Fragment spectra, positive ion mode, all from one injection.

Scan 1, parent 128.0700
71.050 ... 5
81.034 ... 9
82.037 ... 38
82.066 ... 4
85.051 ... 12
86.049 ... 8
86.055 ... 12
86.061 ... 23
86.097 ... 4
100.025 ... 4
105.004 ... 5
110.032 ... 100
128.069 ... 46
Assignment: Neutral losses: C2H2O to 86.061. Fragments with one fitting formula: 86.061 C4H8NO+, 81.034 C5H5O+, 71.050 C4H7O+. Formula: undetermined. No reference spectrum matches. tR 396 s.

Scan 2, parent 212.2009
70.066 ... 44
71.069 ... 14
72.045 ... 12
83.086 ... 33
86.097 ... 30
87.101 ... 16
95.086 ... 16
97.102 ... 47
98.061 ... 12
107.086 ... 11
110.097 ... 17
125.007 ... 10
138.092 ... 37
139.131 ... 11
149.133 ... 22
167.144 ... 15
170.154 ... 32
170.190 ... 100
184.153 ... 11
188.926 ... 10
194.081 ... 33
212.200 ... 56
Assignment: Likely formula C13H25NO ([M+H]+, ion C13H26NO+). (p = 0.80). tR 396 s.
Peaks:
212.200 = C13H26NO+ precursor
170.190 = C11H24N+
170.154 = C10H20NO+
167.144 = C11H19O+
149.133 = C11H17+
110.097 = C7H12N+
107.086 = C8H11+
98.061 = C5H8NO+
97.102 = C7H13+
95.086 = C7H11+
86.097 = C5H12N+
83.086 = C6H11+
72.045 = C3H6NO+
70.066 = C4H8N+
Candidates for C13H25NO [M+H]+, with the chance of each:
N-undec-10-enylacetamide, C=CCCCCCCCCCNC(C)=O, p=0.11
not listed, p=0.89

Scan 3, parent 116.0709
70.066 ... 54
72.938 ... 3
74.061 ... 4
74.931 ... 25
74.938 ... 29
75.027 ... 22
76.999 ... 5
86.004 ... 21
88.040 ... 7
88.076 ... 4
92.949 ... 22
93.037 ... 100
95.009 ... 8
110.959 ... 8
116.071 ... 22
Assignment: Likely formula C5H9NO2 ([M+H]+, ion C5H10NO2+). Some main peaks are unassigned, so the spectrum may be mixed. tR 397 s.

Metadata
Organism listed for the study: Streptomyces
MS platform: Q Exactive
Extract: methanol
Dataset: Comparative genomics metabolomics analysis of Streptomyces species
Tags: Clavulanic acid, Streptomyces, Microbial metabolomics
